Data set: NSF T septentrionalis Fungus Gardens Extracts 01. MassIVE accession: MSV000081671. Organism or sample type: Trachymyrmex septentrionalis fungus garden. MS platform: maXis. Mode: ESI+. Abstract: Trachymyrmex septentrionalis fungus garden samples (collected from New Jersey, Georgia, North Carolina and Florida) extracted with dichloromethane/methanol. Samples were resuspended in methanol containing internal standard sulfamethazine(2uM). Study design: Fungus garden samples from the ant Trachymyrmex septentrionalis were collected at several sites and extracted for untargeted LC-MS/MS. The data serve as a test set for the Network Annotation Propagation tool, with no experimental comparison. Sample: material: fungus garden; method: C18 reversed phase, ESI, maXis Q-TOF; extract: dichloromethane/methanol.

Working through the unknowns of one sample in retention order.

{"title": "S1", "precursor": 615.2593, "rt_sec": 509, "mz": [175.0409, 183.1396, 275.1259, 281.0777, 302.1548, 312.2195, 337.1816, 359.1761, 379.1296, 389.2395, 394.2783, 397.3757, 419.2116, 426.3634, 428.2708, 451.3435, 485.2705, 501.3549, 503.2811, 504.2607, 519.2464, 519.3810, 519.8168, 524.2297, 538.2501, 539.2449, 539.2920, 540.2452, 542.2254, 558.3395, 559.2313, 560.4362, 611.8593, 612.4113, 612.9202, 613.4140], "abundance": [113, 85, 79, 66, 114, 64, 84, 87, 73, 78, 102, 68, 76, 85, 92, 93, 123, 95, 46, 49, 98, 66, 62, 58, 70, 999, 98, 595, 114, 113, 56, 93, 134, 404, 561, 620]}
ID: Best ion formula, uncertain: C35H36N4NaO5+. Another ion of the same compound would help confirm this.

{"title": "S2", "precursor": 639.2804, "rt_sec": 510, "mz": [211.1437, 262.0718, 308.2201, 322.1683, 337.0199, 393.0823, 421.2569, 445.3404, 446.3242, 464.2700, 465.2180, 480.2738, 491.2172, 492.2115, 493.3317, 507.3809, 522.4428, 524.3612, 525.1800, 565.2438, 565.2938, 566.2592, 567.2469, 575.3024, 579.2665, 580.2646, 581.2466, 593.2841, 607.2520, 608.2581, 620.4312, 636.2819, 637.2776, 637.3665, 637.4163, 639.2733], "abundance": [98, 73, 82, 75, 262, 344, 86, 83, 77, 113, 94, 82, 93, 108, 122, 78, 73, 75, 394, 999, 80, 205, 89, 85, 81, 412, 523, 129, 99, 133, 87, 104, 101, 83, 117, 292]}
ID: Best ion formula, uncertain: C36H39N4O7+.
Possible structures for C36H38N4O7 [M+H]+ (probability): C=CC1=C(C)C(C=C2N=C(C3=c4[nH]c(=Cc5[nH]c(C=O)c(C)c5CC)c(C)c4C(=O)C3C(=O)OC)C(CCC(=O)OC)C2C)=NC1=O (0.13); C=CC1=C(C)C(=CC2=NC(=C3c4[nH]c(C=C5N=C(C=O)C(C)=C5CC)c(C)c4C(=O)C3C(=O)OC)C(CCC(=O)OC)C2C)NC1=O (0.05); none of these (0.82)
Peak assignments: m/z 211.1437 C11H19N2O2+; m/z 262.0718 C13H12NO5+; m/z 393.0823 C19H13N4O6+; m/z 464.2700 C31H34N3O+; m/z 465.2180 C30H29N2O3+; m/z 491.2172 C28H31N2O6+; m/z 492.2115 C27H30N3O6+; m/z 525.1800 C34H25N2O4+; m/z 565.2438 C33H33N4O5+; m/z 580.2646 C34H36N4O5+•; m/z 607.2520 C35H35N4O6+; m/z 639.2733 C36H39N4O7+ (precursor)

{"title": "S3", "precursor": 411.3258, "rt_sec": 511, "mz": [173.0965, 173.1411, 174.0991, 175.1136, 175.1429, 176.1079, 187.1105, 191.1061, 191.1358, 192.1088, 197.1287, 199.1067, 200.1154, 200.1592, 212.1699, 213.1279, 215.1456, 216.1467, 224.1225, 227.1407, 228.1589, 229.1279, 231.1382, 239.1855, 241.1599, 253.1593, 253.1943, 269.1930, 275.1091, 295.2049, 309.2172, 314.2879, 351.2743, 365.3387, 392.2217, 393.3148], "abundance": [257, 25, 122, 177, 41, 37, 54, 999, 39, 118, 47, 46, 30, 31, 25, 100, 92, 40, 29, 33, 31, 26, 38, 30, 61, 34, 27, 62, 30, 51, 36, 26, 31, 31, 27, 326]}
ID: Ion formula C28H43O2+; adduct and structure open. Class: Steroids and steroid derivatives. This scan alone may not settle the call.
Possible structures (probability): Ergosterol peroxide, CC(C)C(C)C=CC(C)C1CCC2C1(C)CCC1C23C=CC2(CC(O)CCC12C)OO3 as [M+H-H2O]+ (0.30); 3beta,5alpha-dihydroxyergosta-7,22-dien-6-one, CC(C)C(C)C=CC(C)C1CCC2C3=CC(=O)C4(O)CC(O)CCC4(C)C3CCC21C as [M+H-H2O]+ (0.10); (6alpha,22E)-6-Hydroxy-4,7,22-ergostatrien-3-one, CC(C)C(C)C=CC(C)C1CCC2C3=CC(O)C4=CC(=O)CCC4(C)C3CCC21C as [M+H]+ (0.06); none of these (0.54)
Peak assignments: m/z 173.0965 C12H13O+; m/z 191.1061 C12H15O2+; m/z 213.1279 C15H17O+; m/z 295.2049 C21H27O+; m/z 393.3148 C28H41O+

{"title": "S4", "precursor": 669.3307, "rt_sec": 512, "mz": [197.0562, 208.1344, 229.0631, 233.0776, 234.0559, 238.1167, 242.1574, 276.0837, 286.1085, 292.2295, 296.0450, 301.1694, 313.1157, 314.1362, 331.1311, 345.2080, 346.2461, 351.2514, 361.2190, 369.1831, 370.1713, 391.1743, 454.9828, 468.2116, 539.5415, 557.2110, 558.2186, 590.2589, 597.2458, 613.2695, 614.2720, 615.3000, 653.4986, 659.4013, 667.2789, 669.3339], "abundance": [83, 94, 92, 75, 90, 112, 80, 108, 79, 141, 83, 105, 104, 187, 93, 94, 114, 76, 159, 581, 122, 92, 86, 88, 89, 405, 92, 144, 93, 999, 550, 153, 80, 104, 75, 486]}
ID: Best ion formula, uncertain: C34H55O9P2+. Another ion of the same compound would help confirm this.

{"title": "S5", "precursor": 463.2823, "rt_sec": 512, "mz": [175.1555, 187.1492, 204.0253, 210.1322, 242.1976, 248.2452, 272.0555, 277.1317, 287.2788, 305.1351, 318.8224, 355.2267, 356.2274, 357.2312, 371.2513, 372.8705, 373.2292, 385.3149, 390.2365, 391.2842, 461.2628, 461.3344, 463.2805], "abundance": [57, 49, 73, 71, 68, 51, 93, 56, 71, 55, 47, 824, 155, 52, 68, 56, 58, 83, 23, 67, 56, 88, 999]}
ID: Best ion formula, uncertain: C28H40NaO4+. This scan alone may not settle the call.
Possible structures for C28H40O4 [M+Na]+ (probability): Jiangxienone, CC(C)C(C)C=CC(C)C1CCC2C(=CC(=O)OC3(C)CCC=CC3=O)C(=O)CCC21C (0.15); none of these (0.85)
Peak assignments: m/z 355.2267 C23H31O3+; m/z 391.2842 C24H39O4+; m/z 463.2805 C28H40NaO4+ (precursor)

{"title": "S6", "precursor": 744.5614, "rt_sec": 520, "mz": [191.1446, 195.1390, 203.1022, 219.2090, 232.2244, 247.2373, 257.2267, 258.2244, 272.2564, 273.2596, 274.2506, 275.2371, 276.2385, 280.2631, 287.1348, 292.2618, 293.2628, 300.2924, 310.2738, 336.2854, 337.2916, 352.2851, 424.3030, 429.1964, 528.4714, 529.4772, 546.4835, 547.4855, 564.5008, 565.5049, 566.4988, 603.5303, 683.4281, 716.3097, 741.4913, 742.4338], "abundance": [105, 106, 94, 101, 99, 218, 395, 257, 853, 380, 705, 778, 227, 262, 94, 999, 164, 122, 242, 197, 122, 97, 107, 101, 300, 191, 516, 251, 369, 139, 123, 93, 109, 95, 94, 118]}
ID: Probably HexCer 35:2;O4, C41H77NO10, as [M+H]+.
Peak assignments: m/z 257.2267 C19H29+; m/z 275.2371 C19H31O+; m/z 280.2631 C18H34NO+; m/z 292.2618 C19H34NO+; m/z 310.2738 C19H36NO2+; m/z 352.2851 C21H38NO3+; m/z 564.5008 C35H66NO4+

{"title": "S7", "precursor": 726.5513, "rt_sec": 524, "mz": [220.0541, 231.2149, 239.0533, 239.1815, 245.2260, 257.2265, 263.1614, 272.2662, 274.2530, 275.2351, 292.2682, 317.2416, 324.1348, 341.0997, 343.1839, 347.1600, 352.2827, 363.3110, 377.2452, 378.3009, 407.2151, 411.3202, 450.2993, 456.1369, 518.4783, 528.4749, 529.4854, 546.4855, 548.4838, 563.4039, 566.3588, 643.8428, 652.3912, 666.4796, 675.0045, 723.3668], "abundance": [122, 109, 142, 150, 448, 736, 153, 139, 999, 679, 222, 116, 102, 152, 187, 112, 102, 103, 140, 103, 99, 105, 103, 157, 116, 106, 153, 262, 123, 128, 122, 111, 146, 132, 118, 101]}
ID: Tentatively the lipid HexCer 35:3;O3 (C41H75NO9, [M+H]+).
Peak assignments: m/z 245.2260 C18H29+; m/z 257.2265 C19H29+; m/z 274.2530 C19H32N+; m/z 324.1348 C20H20O4+•; m/z 352.2827 C21H38NO3+; m/z 363.3110 C20H43O5+; m/z 378.3009 C23H40NO3+; m/z 450.2993 C26H42O6+•; m/z 518.4783 C30H64NO5+; m/z 529.4854 C35H63NO2+•; m/z 548.4838 C38H62NO+

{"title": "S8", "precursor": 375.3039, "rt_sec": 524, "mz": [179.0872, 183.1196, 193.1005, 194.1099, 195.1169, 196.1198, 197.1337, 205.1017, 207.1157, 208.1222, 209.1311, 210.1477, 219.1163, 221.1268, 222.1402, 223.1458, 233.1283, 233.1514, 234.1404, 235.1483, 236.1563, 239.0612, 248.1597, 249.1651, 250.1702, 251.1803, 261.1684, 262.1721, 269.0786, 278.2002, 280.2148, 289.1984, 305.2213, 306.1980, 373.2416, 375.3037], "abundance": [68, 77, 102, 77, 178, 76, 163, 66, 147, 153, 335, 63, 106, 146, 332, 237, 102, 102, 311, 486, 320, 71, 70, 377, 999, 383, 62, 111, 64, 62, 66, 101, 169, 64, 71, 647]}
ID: Best ion formula, uncertain: C28H39+. This scan alone may not settle the call.
Peak assignments: m/z 193.1005 C15H13+; m/z 195.1169 C15H15+; m/z 205.1017 C16H13+; m/z 207.1157 C16H15+; m/z 219.1163 C17H15+; m/z 222.1402 C17H18+•; m/z 234.1404 C18H18+•; m/z 235.1483 C18H19+; m/z 236.1563 C18H20+•; m/z 250.1702 C19H22+•; m/z 251.1803 C19H23+; m/z 262.1721 C20H22+•; m/z 375.3037 C28H39+ (precursor)

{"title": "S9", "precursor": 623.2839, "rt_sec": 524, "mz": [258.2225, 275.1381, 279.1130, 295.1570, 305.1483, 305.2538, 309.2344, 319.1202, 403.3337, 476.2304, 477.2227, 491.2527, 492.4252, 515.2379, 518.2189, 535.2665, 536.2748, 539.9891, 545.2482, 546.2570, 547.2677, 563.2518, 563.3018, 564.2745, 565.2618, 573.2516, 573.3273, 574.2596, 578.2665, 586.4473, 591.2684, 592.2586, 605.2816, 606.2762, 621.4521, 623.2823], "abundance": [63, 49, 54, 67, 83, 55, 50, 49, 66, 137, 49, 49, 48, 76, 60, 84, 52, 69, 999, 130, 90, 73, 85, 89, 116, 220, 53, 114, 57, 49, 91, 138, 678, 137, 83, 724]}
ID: Best ion formula, uncertain: C36H39N4O6+. This scan alone may not settle the call.

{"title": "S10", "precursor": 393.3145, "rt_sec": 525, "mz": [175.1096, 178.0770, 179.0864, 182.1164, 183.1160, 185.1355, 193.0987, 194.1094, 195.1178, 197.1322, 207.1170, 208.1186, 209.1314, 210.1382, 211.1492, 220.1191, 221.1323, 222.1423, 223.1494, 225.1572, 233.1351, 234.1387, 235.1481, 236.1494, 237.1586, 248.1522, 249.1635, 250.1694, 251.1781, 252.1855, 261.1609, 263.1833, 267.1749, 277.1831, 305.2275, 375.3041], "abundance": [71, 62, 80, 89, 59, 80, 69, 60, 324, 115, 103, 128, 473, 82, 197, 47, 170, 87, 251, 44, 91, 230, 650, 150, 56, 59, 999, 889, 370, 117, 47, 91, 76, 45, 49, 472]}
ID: Best ion formula, uncertain: C28H41O+.
Peak assignments: m/z 183.1160 C14H15+; m/z 197.1322 C15H17+; m/z 207.1170 C16H15+; m/z 209.1314 C16H17+; m/z 221.1323 C17H17+; m/z 235.1481 C18H19+; m/z 249.1635 C19H21+; m/z 251.1781 C19H23+; m/z 267.1749 C19H23O+; m/z 305.2275 C23H29+; m/z 375.3041 C28H39+

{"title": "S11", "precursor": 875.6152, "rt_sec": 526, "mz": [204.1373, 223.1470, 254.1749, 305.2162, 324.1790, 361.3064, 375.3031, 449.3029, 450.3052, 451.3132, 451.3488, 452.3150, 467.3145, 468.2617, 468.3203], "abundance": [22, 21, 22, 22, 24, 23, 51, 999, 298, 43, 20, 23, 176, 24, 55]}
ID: Best ion formula, uncertain: C56H84NaO6+. Class: Steroids and steroid derivatives.

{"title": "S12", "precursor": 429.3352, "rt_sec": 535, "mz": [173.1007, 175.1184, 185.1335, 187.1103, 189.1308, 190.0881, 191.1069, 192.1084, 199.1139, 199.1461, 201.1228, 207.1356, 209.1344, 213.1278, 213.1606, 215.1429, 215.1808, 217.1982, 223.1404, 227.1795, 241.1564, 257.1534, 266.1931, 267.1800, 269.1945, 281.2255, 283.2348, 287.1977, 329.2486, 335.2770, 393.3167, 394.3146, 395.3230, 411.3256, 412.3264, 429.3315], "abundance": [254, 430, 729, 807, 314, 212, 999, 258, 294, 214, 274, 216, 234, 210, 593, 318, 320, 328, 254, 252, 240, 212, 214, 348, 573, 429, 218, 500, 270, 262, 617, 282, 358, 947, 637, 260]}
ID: Ion formula C28H45O3+; adduct and structure open. Some main peaks are unassigned, so the spectrum may be mixed.

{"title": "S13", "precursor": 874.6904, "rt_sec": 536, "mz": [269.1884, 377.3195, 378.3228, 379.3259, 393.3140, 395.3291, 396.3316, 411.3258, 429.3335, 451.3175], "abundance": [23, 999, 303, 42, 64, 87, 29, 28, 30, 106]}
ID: Best ion formula, uncertain: C56H92NO6+. This scan alone may not settle the call.
Peak assignments: m/z 377.3195 C28H41+; m/z 393.3140 C28H41O+; m/z 395.3291 C28H43O+

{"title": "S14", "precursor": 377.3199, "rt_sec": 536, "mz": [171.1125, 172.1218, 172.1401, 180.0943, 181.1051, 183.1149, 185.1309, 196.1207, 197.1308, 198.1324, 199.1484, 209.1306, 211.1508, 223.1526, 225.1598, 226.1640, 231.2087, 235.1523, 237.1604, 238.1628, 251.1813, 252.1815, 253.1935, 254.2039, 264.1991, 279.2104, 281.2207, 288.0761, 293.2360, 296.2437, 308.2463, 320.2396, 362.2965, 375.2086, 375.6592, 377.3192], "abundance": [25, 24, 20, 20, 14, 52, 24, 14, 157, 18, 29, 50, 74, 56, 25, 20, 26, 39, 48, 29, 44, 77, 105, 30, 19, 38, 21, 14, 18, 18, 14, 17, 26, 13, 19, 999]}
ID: Best ion formula, uncertain: C28H41+. This scan alone may not settle the call.

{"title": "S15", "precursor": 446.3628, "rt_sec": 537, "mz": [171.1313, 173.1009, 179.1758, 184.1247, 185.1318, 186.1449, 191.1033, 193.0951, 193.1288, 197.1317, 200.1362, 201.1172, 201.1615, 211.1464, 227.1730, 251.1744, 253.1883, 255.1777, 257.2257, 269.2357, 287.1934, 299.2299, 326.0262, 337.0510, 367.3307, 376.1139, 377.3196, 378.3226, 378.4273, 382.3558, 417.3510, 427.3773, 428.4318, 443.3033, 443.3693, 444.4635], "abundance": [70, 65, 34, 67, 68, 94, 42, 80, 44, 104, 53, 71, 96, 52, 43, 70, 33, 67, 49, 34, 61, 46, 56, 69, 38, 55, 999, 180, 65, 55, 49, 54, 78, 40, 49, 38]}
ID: Ion formula C28H48NO3+; adduct and structure open.

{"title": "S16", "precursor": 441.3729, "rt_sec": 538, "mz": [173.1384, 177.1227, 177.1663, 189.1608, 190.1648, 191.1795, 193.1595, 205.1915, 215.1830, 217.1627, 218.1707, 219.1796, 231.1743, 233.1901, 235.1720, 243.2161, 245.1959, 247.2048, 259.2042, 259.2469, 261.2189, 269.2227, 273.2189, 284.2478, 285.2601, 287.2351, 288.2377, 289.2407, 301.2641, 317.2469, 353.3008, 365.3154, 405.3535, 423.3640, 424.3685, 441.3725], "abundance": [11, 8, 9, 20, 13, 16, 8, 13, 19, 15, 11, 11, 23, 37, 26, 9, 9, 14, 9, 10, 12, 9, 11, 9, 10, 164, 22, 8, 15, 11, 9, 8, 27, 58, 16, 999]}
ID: Ion formula C30H49O2+; adduct and structure open. This scan alone may not settle the call.
